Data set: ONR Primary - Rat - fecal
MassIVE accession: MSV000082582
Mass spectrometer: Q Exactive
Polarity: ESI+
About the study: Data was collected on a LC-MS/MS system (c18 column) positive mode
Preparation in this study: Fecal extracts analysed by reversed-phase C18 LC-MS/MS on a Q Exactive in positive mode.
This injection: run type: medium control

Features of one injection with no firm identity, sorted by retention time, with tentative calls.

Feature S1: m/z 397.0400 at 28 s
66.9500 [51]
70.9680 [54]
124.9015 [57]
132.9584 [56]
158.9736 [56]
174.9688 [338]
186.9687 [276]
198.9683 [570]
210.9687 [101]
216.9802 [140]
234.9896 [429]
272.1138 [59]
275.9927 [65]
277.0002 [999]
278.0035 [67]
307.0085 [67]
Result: Reads as inorganic or metal-containing ion. (p = 0.80)

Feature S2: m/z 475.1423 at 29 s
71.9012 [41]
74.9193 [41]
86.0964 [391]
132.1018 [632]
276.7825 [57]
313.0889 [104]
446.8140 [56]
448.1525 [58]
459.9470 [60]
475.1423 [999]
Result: Mass differences fit C6H10O5 to 313.0889. Small ions: 132.1018 C6H14NO2+, 86.0964 C5H12N+. Commonly read as 86.0964 (leucine or isoleucine immonium), though other structures fit. No confident formula. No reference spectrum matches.

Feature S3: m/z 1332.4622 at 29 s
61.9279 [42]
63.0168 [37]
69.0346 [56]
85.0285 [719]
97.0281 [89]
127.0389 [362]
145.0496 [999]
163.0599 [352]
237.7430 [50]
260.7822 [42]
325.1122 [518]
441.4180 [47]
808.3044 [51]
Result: Small ions: 145.0496 C6H9O4+, 127.0389 C6H7O3+, 85.0285 C4H5O2+. No confident formula. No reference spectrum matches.

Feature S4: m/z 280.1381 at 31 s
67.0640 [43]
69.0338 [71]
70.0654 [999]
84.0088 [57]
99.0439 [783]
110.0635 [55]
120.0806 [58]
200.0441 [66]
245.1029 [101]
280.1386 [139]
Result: Ranked ion formulas (unconfirmed): C11H22NO7+ (74% of fragment height). If C11H22NO7+: peaks explained: 245.1029 C11H17O6+, 99.0439 C5H7O2+, 69.0338 C4H5O+. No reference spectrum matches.

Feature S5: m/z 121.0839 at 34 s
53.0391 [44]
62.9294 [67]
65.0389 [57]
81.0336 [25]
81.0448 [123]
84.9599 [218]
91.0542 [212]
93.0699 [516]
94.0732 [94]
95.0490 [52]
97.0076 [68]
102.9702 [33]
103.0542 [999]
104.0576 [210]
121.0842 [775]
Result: Composition C8H10N+; not identified further. The selected precursor is its M+1 isotope peak. (p = 0.98)

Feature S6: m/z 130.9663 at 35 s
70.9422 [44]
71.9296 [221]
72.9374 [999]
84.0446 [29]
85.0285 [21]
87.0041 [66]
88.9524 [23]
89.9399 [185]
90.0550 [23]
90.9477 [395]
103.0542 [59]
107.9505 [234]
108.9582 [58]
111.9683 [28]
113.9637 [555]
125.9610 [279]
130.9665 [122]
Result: Reads as inorganic or metal-containing ion. (p = 0.80)

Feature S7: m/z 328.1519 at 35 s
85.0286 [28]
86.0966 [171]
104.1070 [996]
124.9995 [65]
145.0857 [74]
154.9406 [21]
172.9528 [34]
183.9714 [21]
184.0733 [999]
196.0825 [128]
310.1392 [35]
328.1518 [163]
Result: Tentatively the lipid LPC 4:0 (C12H26NO7P, [M+H]+). (p = 0.62).
Annotated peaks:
- 328.1518: C12H27NO7P+ precursor
- 184.0733: C5H15NO4P+
- 145.0857: C7H13O3+
- 124.9995: C2H6O4P+
- 104.1070: C5H14NO+
- 86.0966: C5H12N+

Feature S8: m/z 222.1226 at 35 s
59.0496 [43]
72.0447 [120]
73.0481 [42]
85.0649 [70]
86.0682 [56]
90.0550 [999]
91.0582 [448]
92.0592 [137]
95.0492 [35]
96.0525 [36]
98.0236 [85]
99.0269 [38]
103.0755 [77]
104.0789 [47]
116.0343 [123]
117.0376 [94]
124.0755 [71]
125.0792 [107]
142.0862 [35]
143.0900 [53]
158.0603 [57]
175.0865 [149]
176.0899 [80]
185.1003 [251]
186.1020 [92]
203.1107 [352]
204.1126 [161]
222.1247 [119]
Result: Ion C11H16N3O2+, likely [M+H]+ of C11H15N3O2; structure open. (p = 0.73).
Annotated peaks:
- 222.1247: C11H16N3O2+ precursor
- 175.0865: C10H11N2O+ loss of CH5NO
- 158.0603: C10H8NO+ loss of CH8N2O
- 124.0755: C7H10NO+ loss of C4H6N2O
- 103.0755: C5H11O2+
- 98.0236: C4H4NO2+
- 90.0550: C3H8NO2+
- 85.0649: C5H9O+
- 72.0447: C3H6NO+
- 59.0496: C3H7O+

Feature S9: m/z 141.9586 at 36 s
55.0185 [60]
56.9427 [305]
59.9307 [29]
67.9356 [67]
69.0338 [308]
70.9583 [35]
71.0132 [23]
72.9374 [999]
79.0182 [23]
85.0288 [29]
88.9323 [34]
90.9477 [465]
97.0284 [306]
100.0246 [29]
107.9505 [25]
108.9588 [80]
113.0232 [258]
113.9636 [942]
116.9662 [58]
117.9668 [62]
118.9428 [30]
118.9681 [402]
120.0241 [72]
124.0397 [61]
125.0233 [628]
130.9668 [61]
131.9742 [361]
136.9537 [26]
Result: Reads as inorganic or metal-containing ion. (p = 0.80)

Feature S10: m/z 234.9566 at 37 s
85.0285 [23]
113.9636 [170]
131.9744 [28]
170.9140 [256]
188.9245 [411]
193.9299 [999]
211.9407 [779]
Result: Reads as inorganic or metal-containing ion. (p = 0.80)

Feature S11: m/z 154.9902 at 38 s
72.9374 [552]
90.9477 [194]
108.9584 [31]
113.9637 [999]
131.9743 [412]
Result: Reads as inorganic or metal-containing ion. (p = 0.80)

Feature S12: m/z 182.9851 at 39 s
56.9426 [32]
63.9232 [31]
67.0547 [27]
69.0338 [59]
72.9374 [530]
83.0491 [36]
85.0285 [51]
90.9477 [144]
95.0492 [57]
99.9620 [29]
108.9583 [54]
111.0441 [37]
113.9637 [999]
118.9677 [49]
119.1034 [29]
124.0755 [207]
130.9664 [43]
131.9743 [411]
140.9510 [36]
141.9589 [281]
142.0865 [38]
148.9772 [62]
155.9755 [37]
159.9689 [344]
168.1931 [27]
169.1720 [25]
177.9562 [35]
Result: Reads as inorganic or metal-containing ion. (p = 0.80)

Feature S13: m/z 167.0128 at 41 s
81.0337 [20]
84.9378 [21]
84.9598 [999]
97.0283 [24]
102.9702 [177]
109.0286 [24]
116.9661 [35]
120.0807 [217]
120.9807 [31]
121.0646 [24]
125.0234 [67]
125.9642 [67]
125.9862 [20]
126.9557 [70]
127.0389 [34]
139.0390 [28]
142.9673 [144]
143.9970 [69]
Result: Reads as inorganic or metal-containing ion. (p = 0.80)

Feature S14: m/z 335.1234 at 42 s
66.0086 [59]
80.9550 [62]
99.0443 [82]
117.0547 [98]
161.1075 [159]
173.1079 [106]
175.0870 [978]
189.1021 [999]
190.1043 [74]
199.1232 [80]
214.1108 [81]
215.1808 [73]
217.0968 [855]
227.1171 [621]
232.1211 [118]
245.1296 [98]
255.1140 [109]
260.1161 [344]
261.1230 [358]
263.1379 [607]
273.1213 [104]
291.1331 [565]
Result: Tentative composition C16H19N2O6+. (p = 0.83).
Annotated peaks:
- 291.1331: C15H19N2O4+ loss of CO2
- 263.1379: C14H19N2O3+ loss of C2O3
- 261.1230: C14H17N2O3+ loss of C2H2O3
- 260.1161: C14H16N2O3+•
- 232.1211: C13H16N2O2+•
- 227.1171: C14H15N2O+
- 217.0968: C12H13N2O2+
- 199.1232: C13H15N2+
- 189.1021: C11H13N2O+
- 175.0870: C10H11N2O+
- 173.1079: C11H13N2+
- 161.1075: C10H13N2+
- 117.0547: C5H9O3+
- 99.0443: C5H7O2+

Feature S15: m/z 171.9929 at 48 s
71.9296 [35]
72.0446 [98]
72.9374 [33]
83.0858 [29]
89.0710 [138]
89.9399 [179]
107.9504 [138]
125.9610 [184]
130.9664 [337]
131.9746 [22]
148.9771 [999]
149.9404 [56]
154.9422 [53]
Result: Reads as inorganic or metal-containing ion. (p = 0.80)

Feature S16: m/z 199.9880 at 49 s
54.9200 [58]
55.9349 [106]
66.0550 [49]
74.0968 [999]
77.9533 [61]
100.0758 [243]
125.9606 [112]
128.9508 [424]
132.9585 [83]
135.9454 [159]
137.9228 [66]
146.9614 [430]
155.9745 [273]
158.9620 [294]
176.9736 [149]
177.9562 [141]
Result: Reads as inorganic or metal-containing ion. (p = 0.80)

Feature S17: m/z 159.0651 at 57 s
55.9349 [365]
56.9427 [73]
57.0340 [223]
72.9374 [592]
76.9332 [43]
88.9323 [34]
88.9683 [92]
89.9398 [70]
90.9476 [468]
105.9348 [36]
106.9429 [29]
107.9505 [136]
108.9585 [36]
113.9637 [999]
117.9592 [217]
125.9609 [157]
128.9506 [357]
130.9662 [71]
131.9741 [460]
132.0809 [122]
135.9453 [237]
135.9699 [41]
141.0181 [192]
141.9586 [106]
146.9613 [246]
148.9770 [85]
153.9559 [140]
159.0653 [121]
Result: Tentative composition C7H11O4+. The call may need more than this one scan. Much of the strong signal is not assigned to this ion.

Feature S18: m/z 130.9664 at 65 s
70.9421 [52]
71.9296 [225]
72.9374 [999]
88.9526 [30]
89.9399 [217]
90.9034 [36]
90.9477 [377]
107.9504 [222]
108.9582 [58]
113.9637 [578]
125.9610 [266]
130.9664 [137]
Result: Reads as inorganic or metal-containing ion. (p = 0.80)

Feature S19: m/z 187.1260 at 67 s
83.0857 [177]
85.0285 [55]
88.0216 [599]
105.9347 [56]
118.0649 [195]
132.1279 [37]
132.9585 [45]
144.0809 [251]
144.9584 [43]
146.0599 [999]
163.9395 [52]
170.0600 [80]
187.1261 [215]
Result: Composition C9H19N2S+; not identified further. A better scan would help confirm this. Much of the strong signal is not assigned to this ion.
